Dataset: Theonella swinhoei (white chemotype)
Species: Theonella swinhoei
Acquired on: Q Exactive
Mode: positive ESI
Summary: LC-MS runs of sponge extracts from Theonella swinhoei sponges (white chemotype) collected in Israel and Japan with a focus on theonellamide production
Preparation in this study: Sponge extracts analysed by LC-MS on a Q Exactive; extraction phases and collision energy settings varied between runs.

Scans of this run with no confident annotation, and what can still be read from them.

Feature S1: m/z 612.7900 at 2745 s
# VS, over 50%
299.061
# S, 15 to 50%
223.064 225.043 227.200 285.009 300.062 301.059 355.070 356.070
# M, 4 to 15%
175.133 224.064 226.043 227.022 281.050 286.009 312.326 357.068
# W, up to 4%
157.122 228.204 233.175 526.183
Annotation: Reads as siloxane background ion. (p = 0.95)

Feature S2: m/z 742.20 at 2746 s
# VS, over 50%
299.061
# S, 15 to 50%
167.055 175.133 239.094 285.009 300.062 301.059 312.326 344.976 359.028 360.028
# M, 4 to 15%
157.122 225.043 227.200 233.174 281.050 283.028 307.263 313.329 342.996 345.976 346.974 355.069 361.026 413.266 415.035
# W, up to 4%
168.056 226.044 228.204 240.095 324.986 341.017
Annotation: Reads as siloxane background ion. (p = 0.95)

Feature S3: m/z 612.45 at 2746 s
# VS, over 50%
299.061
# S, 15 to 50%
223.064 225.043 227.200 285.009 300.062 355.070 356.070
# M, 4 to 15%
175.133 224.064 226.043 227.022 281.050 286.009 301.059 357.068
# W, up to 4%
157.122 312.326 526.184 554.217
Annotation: Reads as siloxane background ion. (p = 0.95)

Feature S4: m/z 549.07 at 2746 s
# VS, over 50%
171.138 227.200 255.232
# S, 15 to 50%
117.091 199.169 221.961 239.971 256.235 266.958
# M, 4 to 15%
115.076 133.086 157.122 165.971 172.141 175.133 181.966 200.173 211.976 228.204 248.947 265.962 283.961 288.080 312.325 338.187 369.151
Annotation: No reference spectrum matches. No formula scored well. Low-mass fragments fit 117.091 C6H13O2+, 115.076 C6H11O2+.

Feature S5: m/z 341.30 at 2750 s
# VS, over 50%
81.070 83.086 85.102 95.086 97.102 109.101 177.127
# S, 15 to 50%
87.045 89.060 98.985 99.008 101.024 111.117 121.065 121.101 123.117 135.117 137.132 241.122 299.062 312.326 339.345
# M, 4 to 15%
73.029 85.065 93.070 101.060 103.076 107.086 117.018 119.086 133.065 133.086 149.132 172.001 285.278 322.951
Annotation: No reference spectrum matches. No formula scored well. Low-mass fragments fit 123.117 C9H15+, 119.086 C9H11+, 111.117 C8H15+, 109.101 C8H13+, 107.086 C8H11+, 103.076 C5H11O2+, 101.060 C5H9O2+, 101.024 C4H5O3+, 99.008 C4H3O3+, 97.102 C7H13+, 95.086 C7H11+, 93.070 C7H9+, 89.060 C4H9O2+, 87.045 C4H7O2+, 85.102 C6H13+, 85.065 C5H9O+, 83.086 C6H11+, 81.070 C6H9+, 73.029 C3H5O2+. Often a marker: 89.060 (polyethylene glycol unit); isomers are possible.

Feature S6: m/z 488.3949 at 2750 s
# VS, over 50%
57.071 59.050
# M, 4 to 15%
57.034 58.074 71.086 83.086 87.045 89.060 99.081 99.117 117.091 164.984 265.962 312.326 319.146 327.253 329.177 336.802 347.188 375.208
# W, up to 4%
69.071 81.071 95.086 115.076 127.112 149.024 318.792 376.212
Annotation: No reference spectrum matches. No formula scored well. Low-mass fragments fit 117.091 C6H13O2+, 99.117 C7H15+, 89.060 C4H9O2+, 87.045 C4H7O2+, 71.086 C5H11+, 59.050 C3H7O+, 57.071 C4H9+, 57.034 C3H5O+.

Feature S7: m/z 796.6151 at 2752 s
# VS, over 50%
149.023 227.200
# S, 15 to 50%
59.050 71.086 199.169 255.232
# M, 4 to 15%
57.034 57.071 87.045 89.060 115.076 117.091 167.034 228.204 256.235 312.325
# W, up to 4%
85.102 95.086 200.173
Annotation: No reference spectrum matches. No formula scored well. Low-mass fragments fit 117.091 C6H13O2+, 89.060 C4H9O2+, 87.045 C4H7O2+, 71.086 C5H11+, 59.050 C3H7O+, 57.071 C4H9+, 57.034 C3H5O+.

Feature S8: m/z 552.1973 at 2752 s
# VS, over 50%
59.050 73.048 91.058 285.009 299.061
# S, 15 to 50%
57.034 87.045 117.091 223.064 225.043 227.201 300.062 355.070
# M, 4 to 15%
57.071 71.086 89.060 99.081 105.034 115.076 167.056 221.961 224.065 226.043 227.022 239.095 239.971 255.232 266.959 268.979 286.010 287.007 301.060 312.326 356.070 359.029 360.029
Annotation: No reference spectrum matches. No formula scored well. Low-mass fragments fit 117.091 C6H13O2+, 115.076 C6H11O2+, 99.081 C6H11O+, 89.060 C4H9O2+, 87.045 C4H7O2+, 71.086 C5H11+, 59.050 C3H7O+, 57.071 C4H9+, 57.034 C3H5O+.

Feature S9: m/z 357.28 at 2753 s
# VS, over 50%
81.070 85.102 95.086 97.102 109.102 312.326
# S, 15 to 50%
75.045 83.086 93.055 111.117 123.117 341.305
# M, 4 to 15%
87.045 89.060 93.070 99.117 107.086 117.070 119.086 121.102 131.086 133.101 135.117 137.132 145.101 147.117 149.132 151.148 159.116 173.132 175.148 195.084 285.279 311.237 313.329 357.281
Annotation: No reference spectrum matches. No formula scored well. Low-mass fragments fit 131.086 C10H11+, 123.117 C9H15+, 121.102 C9H13+, 119.086 C9H11+, 117.070 C9H9+, 111.117 C8H15+, 109.102 C8H13+, 107.086 C8H11+, 99.117 C7H15+, 97.102 C7H13+, 95.086 C7H11+, 93.070 C7H9+, 93.055 C3H9O3+, 89.060 C4H9O2+, 87.045 C4H7O2+, 85.102 C6H13+, 83.086 C6H11+, 81.070 C6H9+, 75.045 C3H7O2+.

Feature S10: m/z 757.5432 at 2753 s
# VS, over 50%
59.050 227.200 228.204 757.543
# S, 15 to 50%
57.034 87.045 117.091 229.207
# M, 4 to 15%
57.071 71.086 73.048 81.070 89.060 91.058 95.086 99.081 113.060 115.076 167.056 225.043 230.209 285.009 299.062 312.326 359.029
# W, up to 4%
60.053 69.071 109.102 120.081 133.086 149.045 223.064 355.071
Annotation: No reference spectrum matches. No formula scored well. Low-mass fragments fit 117.091 C6H13O2+, 115.076 C6H11O2+, 113.060 C6H9O2+, 99.081 C6H11O+, 89.060 C4H9O2+, 87.045 C4H7O2+, 59.050 C3H7O+, 57.071 C4H9+, 57.034 C3H5O+.

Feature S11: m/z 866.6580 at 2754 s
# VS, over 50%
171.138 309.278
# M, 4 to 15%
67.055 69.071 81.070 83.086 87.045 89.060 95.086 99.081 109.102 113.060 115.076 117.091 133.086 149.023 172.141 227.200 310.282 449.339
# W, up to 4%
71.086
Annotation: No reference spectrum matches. No formula scored well. Low-mass fragments fit 117.091 C6H13O2+, 115.076 C6H11O2+, 113.060 C6H9O2+, 95.086 C7H11+, 89.060 C4H9O2+, 87.045 C4H7O2+, 83.086 C6H11+, 81.070 C6H9+, 69.071 C5H9+.

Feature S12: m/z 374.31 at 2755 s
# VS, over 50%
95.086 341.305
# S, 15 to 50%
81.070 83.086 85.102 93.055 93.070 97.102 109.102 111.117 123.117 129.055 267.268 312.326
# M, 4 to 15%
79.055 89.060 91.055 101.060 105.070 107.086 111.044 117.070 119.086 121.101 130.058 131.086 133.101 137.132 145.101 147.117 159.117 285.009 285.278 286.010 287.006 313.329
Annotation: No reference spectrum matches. No formula scored well. Low-mass fragments fit 123.117 C9H15+, 121.101 C9H13+, 119.086 C9H11+, 117.070 C9H9+, 111.117 C8H15+, 111.044 C6H7O2+, 109.102 C8H13+, 107.086 C8H11+, 105.070 C8H9+, 101.060 C5H9O2+, 97.102 C7H13+, 95.086 C7H11+, 93.070 C7H9+, 93.055 C3H9O3+, 91.055 C7H7+, 89.060 C4H9O2+, 85.102 C6H13+, 83.086 C6H11+, 81.070 C6H9+, 79.055 C6H7+.

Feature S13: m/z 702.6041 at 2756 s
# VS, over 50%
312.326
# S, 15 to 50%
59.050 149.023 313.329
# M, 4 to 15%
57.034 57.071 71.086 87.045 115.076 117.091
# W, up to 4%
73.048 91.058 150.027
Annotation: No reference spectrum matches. No formula scored well. Low-mass fragments fit 117.091 C6H13O2+, 87.045 C4H7O2+, 71.086 C5H11+, 59.050 C3H7O+, 57.034 C3H5O+.

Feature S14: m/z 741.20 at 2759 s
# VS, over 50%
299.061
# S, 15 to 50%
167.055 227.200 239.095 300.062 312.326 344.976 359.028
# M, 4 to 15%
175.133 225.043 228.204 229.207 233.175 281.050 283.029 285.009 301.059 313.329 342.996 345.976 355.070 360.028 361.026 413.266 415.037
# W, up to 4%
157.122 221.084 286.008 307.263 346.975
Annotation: Reads as siloxane background ion. (p = 0.95)

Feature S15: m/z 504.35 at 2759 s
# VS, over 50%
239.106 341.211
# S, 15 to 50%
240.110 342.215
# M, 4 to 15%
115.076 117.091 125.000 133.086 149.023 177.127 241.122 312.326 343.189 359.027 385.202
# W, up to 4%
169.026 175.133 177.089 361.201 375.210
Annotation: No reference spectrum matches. No formula scored well. Low-mass fragments fit 117.091 C6H13O2+, 115.076 C6H11O2+.

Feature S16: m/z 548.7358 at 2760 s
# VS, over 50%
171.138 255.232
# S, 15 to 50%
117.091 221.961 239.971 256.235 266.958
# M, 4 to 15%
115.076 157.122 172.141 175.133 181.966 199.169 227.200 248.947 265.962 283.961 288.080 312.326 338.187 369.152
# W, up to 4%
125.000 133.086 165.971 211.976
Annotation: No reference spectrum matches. No formula scored well. Low-mass fragments fit 117.091 C6H13O2+, 115.076 C6H11O2+.
